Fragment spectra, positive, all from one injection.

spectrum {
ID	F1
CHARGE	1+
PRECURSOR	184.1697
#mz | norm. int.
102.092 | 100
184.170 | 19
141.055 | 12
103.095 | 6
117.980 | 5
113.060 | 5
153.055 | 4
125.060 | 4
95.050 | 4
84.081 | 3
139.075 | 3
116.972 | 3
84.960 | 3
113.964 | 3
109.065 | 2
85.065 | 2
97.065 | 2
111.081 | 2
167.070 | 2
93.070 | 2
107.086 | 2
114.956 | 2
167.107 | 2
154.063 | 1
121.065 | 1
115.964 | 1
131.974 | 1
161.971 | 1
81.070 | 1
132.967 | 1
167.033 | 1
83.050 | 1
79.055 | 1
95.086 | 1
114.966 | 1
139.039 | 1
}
Likely formula C11H21NO ([M+H]+, ion C11H22NO+). Retention time: 36 s.
Annotated peaks: 184.170 precursor; 102.092 C5H12NO+

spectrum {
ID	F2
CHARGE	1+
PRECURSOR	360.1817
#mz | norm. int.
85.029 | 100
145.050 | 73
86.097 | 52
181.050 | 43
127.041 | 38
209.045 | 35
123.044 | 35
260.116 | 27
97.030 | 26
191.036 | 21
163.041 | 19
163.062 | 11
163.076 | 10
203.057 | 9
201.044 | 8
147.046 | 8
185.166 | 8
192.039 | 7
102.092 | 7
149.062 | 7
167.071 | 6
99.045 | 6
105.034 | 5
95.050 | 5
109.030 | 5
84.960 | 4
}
Low-mass fragments fit 167.071 C9H11O3+, 123.044 C7H7O2+, 86.097 C5H12N+, 85.029 C4H5O2+. Commonly read as 86.097 (leucine or isoleucine immonium), though other structures fit. Retention time: 40 s.

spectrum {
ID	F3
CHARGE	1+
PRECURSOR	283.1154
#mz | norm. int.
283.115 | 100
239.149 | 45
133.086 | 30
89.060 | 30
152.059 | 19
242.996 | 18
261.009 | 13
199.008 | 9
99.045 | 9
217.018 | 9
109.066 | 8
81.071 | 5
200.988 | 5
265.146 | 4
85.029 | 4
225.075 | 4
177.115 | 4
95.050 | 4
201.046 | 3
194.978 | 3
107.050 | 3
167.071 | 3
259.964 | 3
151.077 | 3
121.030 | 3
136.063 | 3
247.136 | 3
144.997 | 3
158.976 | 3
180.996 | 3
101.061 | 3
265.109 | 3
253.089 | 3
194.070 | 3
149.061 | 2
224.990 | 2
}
Best ion formula, uncertain: C12H20NaO6+. This spectrum alone may not be enough to confirm it. Retention time: 41 s.

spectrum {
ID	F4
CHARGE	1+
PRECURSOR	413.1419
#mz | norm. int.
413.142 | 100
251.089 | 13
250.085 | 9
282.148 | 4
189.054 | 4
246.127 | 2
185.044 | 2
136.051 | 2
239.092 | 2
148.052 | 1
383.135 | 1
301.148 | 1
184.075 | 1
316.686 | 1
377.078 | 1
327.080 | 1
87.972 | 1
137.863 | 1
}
Likely formula C17H26O10 ([M+Na]+, ion C17H26NaO10+). This scan alone may not settle the call. Retention time: 44 s.
Annotated peaks: 413.142 precursor; 251.089 C11H16NaO5+; 239.092 C12H15O5+; 185.044 C8H9O5+; 148.052 C9H8O2+•; 136.051 C8H8O2+•
Structure candidates for C17H26O10 [M+Na]+, most likely first: 0.43 COc1cc(CC(O)CO)cc(OC)c1OC1OC(CO)C(O)C(O)C1O; 0.57 something else

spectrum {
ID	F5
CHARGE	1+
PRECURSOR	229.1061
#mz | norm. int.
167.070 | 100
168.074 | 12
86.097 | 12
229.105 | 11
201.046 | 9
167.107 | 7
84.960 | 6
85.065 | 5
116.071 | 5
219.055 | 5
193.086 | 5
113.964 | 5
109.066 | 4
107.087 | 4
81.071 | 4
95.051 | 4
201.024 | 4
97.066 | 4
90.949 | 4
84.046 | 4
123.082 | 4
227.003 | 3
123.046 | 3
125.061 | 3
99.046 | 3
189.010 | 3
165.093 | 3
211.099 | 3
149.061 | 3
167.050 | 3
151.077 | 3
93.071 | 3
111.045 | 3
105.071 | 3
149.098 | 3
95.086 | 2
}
Low-mass fragments fit 86.097 C5H12N+, 85.065 C5H9O+. Retention time: 44 s.

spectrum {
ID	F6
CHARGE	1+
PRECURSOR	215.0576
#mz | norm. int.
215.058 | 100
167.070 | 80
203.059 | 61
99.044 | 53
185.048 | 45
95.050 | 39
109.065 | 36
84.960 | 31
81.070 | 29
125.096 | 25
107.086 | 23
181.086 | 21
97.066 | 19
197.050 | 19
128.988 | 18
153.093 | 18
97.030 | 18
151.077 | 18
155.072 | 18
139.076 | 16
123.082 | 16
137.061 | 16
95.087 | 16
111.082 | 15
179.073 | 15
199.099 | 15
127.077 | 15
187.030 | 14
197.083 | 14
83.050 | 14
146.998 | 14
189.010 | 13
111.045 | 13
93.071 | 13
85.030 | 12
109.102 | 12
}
Losses from the precursor: CH2O to 185.048. Low-mass fragments fit 139.076 C8H11O2+, 109.065 C7H9O+, 107.086 C8H11+, 99.044 C5H7O2+, 95.050 C6H7O+, 81.070 C6H9+. Retention time: 45 s.

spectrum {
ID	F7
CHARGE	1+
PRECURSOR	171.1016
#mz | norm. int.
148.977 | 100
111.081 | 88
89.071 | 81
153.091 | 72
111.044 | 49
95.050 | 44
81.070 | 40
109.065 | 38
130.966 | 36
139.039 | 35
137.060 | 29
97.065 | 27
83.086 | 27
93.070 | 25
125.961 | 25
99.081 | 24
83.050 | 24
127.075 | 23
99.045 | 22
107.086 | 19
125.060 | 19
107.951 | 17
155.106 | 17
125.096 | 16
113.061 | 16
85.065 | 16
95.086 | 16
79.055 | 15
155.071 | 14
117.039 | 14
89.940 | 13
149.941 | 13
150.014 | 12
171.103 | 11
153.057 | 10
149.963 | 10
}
Likely formula C9H14O3 ([M+H]+, ion C9H15O3+). Retention time: 45 s.
Annotated peaks: 171.103 precursor; 155.071 C8H11O3+; 153.091 C9H13O2+; 137.060 C8H9O2+; 127.075 C7H11O2+; 125.060 C7H9O2+; 111.081 C7H11O+; 111.044 C6H7O2+; 109.065 C7H9O+; 107.086 C8H11+; 99.081 C6H11O+; 99.045 C5H7O2+; 97.065 C6H9O+; 95.086 C7H11+; 95.050 C6H7O+; 93.070 C7H9+; 85.065 C5H9O+; 83.086 C6H11+; 83.050 C5H7O+; 81.070 C6H9+; 79.055 C6H7+

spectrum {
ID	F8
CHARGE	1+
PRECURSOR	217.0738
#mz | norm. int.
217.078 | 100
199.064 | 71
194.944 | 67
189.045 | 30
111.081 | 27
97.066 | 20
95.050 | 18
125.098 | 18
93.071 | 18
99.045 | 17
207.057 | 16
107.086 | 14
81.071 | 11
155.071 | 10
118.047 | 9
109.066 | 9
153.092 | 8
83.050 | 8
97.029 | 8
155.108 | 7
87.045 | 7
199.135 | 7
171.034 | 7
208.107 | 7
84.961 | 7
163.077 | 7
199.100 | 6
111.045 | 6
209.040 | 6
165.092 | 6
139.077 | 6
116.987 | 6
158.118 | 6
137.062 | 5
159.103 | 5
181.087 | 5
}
Losses from the precursor: H2O to 199.064. Low-mass fragments fit 153.092 C9H13O2+, 111.081 C7H11O+, 81.071 C6H9+. Retention time: 58 s.

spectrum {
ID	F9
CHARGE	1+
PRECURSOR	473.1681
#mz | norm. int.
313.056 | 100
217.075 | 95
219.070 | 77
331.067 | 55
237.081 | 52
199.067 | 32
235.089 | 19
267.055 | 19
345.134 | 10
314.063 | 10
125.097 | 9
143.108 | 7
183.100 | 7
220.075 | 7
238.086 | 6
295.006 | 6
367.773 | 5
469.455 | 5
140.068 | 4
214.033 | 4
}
Unknown. Retention time: 59 s.

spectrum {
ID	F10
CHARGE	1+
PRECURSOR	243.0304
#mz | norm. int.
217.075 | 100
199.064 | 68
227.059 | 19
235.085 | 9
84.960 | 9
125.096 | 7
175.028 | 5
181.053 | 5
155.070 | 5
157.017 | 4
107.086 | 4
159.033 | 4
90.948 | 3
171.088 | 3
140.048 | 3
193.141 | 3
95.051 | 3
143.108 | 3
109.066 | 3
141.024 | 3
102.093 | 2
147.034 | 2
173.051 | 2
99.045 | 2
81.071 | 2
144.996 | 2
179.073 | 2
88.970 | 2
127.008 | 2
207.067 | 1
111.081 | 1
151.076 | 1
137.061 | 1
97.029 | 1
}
Probably not a sample metabolite as such: iron adduct ion, FeC7H13N3O3+. Retention time: 62 s.

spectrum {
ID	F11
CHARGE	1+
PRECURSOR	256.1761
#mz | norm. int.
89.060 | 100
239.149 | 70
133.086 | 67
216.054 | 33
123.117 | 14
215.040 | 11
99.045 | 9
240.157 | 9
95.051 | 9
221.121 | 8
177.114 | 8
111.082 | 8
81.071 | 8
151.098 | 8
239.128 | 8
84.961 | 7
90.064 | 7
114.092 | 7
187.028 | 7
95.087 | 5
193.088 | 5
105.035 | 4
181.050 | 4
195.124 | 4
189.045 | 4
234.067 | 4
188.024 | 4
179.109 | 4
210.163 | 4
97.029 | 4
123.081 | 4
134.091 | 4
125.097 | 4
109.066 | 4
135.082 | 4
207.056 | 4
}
[M+NH4]+ of C10H22O6; best candidate, uncertain: pentaethylene glycol, OCCOCCOCCOCCOCCO. Retention time: 63 s.
Annotated peaks: 239.149 C10H23O6+; 133.086 C6H13O3+; 123.117 C9H15+; 89.060 C4H9O2+
Structure candidates for C10H22O6 [M+NH4]+, most likely first: 0.51 pentaethylene glycol, OCCOCCOCCOCCOCCO; 0.49 something else

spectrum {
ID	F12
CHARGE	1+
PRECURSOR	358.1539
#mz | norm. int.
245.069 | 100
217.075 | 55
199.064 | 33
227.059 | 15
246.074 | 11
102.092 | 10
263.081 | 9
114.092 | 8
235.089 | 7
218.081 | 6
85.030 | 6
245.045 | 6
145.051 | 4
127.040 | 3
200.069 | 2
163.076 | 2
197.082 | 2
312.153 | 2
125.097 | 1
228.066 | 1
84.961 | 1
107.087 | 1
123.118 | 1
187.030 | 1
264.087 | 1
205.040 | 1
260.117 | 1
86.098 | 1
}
Low-mass fragments fit 114.092 C6H12NO+, 102.092 C5H12NO+. Retention time: 63 s.

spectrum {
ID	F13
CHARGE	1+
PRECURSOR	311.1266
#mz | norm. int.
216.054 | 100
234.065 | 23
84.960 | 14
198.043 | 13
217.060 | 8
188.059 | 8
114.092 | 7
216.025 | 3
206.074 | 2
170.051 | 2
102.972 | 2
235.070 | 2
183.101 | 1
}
Low-mass fragments fit 114.092 C6H12NO+. Tentative formulas, best first: C14H20ClN4O2+ (63% of fragment height). Retention time: 66 s.

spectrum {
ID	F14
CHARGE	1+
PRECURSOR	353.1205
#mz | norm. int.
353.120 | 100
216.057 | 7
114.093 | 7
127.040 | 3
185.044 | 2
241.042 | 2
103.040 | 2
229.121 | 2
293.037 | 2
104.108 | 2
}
Ion formula C15H22NaO8+; adduct and structure open. This ion alone may not settle the call. Retention time: 66 s.

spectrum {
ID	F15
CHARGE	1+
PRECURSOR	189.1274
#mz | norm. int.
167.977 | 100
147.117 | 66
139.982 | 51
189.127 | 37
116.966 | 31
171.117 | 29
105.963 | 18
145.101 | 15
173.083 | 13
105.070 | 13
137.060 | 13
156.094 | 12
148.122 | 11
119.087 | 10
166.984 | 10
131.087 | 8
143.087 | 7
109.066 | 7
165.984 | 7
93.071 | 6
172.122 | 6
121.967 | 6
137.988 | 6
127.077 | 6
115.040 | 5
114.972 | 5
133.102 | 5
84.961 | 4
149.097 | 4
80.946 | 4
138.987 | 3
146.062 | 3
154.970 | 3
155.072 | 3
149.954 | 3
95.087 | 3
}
Ion formula C13H17O+; adduct and structure open. Much of the strong signal is not assigned to this ion. Retention time: 72 s.

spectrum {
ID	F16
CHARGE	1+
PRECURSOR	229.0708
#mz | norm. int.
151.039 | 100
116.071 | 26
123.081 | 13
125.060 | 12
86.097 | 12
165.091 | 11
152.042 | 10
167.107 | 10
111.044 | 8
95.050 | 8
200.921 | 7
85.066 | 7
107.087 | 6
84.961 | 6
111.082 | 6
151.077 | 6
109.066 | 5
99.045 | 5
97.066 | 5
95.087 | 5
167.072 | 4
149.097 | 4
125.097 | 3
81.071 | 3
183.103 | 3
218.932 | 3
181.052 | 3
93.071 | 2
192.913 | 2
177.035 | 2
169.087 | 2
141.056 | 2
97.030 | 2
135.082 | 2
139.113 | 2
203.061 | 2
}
Low-mass fragments fit 125.060 C7H9O2+, 111.044 C6H7O2+. Retention time: 75 s.

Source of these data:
Species: Homo sapiens
Mass spectrometer: Q Exactive
Preparation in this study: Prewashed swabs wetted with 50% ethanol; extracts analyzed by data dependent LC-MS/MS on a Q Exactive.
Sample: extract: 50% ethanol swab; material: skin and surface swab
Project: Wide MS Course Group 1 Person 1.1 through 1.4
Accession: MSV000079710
